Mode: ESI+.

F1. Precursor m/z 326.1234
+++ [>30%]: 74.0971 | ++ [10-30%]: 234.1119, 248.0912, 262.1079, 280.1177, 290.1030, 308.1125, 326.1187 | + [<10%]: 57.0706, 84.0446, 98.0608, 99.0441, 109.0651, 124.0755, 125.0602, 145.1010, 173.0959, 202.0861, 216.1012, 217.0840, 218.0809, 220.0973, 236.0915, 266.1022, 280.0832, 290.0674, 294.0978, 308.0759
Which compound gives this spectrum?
C15H20NO7+; most likely C15H19NO7 as [M+H]+. No structure assigned. RT 139 s.
Peak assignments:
  57.0706 = C4H9+
  74.0971 = C4H12N+
  84.0446 = C4H6NO+
  98.0608 = C5H8NO+
  99.0441 = C5H7O2+
  109.0651 = C7H9O+
  124.0755 = C7H10NO+
  125.0602 = C7H9O2+
  145.1010 = C11H13+
  173.0959 = C12H13O+
  202.0861 = C12H12NO2+
  218.0809 = C12H12NO3+
  220.0973 = C12H14NO3+
  236.0915 = C12H14NO4+ (C3H6O3 lost)
  262.1079 = C14H16NO4+ (CH2O2 + H2O lost)
  266.1022 = C13H16NO5+ (C2H4O2 lost)
  280.0832 = C13H14NO6+ (C2H6O lost)
  290.1030 = C15H16NO5+ (2 H2O lost)
  294.0978 = C14H16NO6+ (CH4O lost)

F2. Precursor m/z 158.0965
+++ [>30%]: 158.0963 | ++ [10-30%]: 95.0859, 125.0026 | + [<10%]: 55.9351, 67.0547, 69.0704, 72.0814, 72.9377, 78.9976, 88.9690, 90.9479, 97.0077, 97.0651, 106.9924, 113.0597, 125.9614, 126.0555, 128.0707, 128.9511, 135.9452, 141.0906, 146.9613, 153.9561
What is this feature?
Low-mass fragments fit 67.0547 C5H7+. RT 141 s.

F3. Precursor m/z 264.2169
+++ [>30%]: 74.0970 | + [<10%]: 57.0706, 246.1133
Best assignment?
Tentative composition C13H30NO4+. RT 141 s.
Peak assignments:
  57.0706 = C4H9+
  74.0970 = C4H12N+

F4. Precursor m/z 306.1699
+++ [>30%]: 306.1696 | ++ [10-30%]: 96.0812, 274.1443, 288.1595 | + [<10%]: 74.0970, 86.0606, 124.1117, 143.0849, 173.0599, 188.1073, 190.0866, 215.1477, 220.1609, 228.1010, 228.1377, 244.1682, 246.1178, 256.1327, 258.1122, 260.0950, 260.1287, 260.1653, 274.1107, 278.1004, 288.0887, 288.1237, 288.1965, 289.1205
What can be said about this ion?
C17H24NO4+; most likely C17H23NO4 as [M+H]+. No structure assigned. RT 141 s.
Peak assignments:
  74.0970 = C4H12N+
  86.0606 = C4H8NO+
  96.0812 = C6H10N+
  124.1117 = C8H14N+
  173.0599 = C11H9O2+
  188.1073 = C12H14NO+
  190.0866 = C11H12NO2+
  260.1287 = C15H18NO3+ (C2H6O lost)
  260.1653 = C16H22NO2+ (CH2O2 lost)
  274.1443 = C16H20NO3+ (CH4O lost)
  288.1595 = C17H22NO3+ (H2O lost)
  306.1696 = C17H24NO4+ (precursor)

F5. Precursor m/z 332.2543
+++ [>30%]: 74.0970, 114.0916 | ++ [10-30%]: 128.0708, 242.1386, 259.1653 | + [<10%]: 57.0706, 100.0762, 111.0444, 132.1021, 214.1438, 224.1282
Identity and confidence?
Tentative composition C16H34N3O4+. RT 142 s.
Peak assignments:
  74.0970 = C4H12N+
  114.0916 = C6H12NO+
  128.0708 = C6H10NO2+
  214.1438 = C11H20NO3+
  259.1653 = C12H23N2O4+ (C4H11N lost)

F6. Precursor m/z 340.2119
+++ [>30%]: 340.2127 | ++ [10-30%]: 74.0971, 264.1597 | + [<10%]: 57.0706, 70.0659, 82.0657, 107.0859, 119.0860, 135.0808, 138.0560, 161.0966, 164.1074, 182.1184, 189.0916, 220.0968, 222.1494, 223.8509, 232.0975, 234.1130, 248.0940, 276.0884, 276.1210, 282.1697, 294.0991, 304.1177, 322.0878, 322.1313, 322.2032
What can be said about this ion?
Tentative composition C18H30NO5+. RT 142 s.
Peak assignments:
  57.0706 = C4H9+
  70.0659 = C4H8N+
  74.0971 = C4H12N+
  82.0657 = C5H8N+
  107.0859 = C8H11+
  119.0860 = C9H11+
  135.0808 = C9H11O+
  138.0560 = C7H8NO2+
  161.0966 = C11H13O+
  164.1074 = C10H14NO+
  182.1184 = C10H16NO2+
  222.1494 = C13H20NO2+
  264.1597 = C15H22NO3+ (C3H8O2 lost)
  322.2032 = C18H28NO4+ (H2O lost)
  340.2127 = C18H30NO5+ (precursor)

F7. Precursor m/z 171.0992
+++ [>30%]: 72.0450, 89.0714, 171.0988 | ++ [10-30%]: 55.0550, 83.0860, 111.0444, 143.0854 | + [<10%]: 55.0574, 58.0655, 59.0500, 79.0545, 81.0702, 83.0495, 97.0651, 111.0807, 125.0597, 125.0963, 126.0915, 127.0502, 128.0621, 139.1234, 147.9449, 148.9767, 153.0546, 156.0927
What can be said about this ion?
Low-mass fragments fit 126.0915 C7H12NO+, 125.0597 C7H9O2+, 111.0444 C6H7O2+. RT 143 s.

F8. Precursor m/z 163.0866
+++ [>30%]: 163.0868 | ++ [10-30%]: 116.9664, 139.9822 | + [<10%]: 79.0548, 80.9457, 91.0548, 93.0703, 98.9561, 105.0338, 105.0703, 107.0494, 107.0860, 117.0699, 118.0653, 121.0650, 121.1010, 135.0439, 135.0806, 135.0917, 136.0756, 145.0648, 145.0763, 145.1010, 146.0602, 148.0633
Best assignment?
Tentative composition C9H11N2O+. RT 145 s.

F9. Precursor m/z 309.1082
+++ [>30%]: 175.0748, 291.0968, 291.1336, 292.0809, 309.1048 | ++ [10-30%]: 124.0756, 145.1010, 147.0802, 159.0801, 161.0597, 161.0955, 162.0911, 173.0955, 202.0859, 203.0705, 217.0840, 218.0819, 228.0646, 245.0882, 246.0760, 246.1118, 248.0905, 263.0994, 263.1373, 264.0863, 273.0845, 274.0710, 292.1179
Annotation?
Tentative composition C14H17N2O6+. This scan alone may not settle the call. RT 146 s.

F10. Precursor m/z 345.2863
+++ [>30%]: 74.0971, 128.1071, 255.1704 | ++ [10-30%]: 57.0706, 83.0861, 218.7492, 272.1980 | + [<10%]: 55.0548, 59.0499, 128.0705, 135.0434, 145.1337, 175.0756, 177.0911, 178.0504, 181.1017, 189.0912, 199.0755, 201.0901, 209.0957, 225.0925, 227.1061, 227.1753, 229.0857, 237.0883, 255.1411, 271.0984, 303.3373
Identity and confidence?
Tentative composition C17H37N4O3+. This ion alone may not settle the call. RT 146 s.
Peak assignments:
  55.0548 = C4H7+
  57.0706 = C4H9+
  59.0499 = C3H7O+
  74.0971 = C4H12N+
  83.0861 = C6H11+
  128.0705 = C6H10NO2+
  128.1071 = C7H14NO+
  145.1337 = C7H17N2O+
  175.0756 = C11H11O2+
  177.0911 = C11H13O2+
  181.1017 = C14H13+
  189.0912 = C12H13O2+
  227.1753 = C12H23N2O2+
  272.1980 = C13H26N3O3+ (C4H11N lost)

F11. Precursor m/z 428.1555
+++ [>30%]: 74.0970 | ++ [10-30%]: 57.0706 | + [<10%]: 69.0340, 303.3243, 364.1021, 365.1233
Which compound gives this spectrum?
Candidate ion formulas, none certain: C19H26NO10+, score 0.47. Low-mass fragments fit 74.0970 C4H12N+. RT 147 s.

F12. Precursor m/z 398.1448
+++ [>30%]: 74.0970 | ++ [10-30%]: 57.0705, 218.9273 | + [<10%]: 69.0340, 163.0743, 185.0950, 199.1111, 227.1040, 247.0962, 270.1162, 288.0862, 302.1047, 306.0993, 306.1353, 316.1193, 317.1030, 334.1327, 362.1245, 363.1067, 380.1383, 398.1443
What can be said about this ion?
Tentative composition C18H24NO9+. This scan alone may not settle the call. RT 147 s.
Peak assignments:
  57.0705 = C4H9+
  69.0340 = C4H5O+
  74.0970 = C4H12N+
  316.1193 = C17H18NO5+ (CH6O4 lost)
  317.1030 = C17H17O6+ (CH7NO3 lost)
  362.1245 = C18H20NO7+ (2 H2O lost)
  398.1443 = C18H24NO9+ (precursor)

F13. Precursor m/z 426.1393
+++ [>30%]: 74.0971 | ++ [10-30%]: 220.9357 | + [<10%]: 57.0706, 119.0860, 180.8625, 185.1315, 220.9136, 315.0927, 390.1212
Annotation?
Tentative composition C19H24NO10+. This ion alone may not settle the call. RT 147 s.
Peak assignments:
  57.0706 = C4H9+
  74.0971 = C4H12N+

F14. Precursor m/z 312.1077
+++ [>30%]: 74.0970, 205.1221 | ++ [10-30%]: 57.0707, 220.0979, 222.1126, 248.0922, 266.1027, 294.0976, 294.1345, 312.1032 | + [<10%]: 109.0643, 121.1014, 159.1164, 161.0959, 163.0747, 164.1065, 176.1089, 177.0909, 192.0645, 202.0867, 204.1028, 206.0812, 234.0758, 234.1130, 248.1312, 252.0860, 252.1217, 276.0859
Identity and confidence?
C14H18NO7+; most likely C14H17NO7 as [M+H]+. No structure assigned. RT 148 s.
Peak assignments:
  57.0707 = C4H9+
  74.0970 = C4H12N+
  109.0643 = C7H9O+
  121.1014 = C9H13+
  159.1164 = C12H15+
  161.0959 = C11H13O+
  164.1065 = C10H14NO+
  177.0909 = C11H13O2+
  202.0867 = C12H12NO2+
  204.1028 = C12H14NO2+
  205.1221 = C13H17O2+
  206.0812 = C11H12NO3+
  220.0979 = C12H14NO3+ (C2H4O4 lost)
  222.1126 = C12H16NO3+ (C2H2O4 lost)
  234.0758 = C12H12NO4+ (C2H6O3 lost)
  234.1130 = C13H16NO3+ (CH2O4 lost)
  248.0922 = C13H14NO4+ (CH2O2 + H2O lost)
  266.1027 = C13H16NO5+ (CH2O2 lost)
  294.0976 = C14H16NO6+ (H2O lost)
Chance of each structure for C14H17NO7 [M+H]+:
  0.28 O=C(O)CCC(NC(Cc1ccc(O)cc1)C(=O)O)C(=O)O
  0.06 Dhurrin, N#CC(OC1OC(CO)C(O)C(O)C1O)c1ccc(O)cc1
  0.66 none of these

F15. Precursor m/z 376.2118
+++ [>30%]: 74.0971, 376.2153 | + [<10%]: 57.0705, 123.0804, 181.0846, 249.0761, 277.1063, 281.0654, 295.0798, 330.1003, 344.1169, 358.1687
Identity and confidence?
Candidate ion formulas, none certain: C21H30NO5+, score 0.71. Under C21H30NO5+: fragments: 249.0761 C13H13O5+, 57.0705 C4H9+. RT 149 s.

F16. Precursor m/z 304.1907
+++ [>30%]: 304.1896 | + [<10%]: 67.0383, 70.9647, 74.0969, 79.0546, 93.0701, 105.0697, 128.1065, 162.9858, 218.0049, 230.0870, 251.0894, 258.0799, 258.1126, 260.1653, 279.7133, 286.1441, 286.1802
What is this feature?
Losses from the precursor: H2O to 286.1802. Low-mass fragments fit 105.0697 C8H9+, 93.0701 C7H9+, 79.0546 C6H7+, 74.0969 C4H12N+. RT 149 s.

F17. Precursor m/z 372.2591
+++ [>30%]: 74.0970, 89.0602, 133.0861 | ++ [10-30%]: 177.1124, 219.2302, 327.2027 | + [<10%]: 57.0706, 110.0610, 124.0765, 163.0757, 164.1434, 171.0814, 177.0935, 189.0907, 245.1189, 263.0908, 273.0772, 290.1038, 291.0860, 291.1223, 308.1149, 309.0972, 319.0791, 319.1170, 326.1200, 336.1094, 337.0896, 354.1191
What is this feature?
Tentative composition C16H38NO8+. RT 152 s.
Peak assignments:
  57.0706 = C4H9+
  89.0602 = C4H9O2+
  133.0861 = C6H13O3+
  164.1434 = C11H18N+
  177.1124 = C8H17O4+
  327.2027 = C14H31O8+ (C2H7N lost)

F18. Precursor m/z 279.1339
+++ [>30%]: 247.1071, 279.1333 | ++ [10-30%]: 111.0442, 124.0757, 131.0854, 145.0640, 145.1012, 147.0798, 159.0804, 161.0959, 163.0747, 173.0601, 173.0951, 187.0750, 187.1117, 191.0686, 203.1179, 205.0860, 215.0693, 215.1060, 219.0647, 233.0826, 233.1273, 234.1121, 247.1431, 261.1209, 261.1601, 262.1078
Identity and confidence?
Tentative composition C14H19N2O4+. RT 152 s.

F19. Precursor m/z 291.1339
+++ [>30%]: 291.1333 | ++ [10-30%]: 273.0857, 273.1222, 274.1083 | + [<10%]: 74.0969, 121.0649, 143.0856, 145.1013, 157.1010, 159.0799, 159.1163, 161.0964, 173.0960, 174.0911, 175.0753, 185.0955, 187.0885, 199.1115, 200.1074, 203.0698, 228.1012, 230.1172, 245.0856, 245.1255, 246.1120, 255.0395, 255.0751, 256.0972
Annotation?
Tentative composition C15H19N2O4+. RT 153 s.
Peak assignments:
  74.0969 = C4H12N+
  121.0649 = C8H9O+
  143.0856 = C11H11+
  145.1013 = C11H13+
  157.1010 = C12H13+
  159.1163 = C12H15+
  161.0964 = C11H13O+
  173.0960 = C12H13O+
  174.0911 = C11H12NO+
  175.0753 = C11H11O2+
  199.1115 = C14H15O+ (CH4N2O3 lost)
  200.1074 = C13H14NO+ (C2H5NO3 lost)
  256.0972 = C15H14NO3+ (H2O + NH3 lost)
  274.1083 = C15H16NO4+ (NH3 lost)
  291.1333 = C15H19N2O4+ (precursor)

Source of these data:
Source given for the study: environmental samples
MS platform: Q Exactive
Study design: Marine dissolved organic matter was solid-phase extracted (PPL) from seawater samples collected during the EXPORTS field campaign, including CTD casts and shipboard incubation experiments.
Sample: method: LC-MS/MS positive mode, Q Exactive; setting: CTD cast seawater; material: seawater dissolved organic matter (PPL extract)
Study: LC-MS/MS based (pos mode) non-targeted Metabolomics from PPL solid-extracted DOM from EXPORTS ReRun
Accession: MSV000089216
